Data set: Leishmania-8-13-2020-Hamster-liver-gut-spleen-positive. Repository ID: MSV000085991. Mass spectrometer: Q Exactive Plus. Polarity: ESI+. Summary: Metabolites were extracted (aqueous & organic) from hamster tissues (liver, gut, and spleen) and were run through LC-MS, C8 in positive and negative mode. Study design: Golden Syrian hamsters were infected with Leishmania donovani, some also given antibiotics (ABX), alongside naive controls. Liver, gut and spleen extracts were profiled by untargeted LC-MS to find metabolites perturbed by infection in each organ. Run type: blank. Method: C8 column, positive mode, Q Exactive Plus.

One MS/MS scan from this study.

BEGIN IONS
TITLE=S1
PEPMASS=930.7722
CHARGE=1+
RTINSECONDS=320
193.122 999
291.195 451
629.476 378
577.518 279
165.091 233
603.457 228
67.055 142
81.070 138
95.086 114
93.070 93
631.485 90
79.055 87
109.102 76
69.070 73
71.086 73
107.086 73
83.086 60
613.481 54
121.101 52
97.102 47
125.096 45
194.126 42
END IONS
Likely formula C57H100O8 ([M+NH4]+, ion C57H104NO8+). A better scan would help confirm this. Estimated probability 0.81.
Peaks: 577.518 C37H69O4+; 193.122 C12H17O2+; 165.091 C10H13O2+; 125.096 C8H13O+; 121.101 C9H13+; 109.102 C8H13+; 107.086 C8H11+; 97.102 C7H13+; 95.086 C7H11+; 93.070 C7H9+; 83.086 C6H11+; 81.070 C6H9+; 79.055 C6H7+; 71.086 C5H11+; 69.070 C5H9+; 67.055 C5H7+
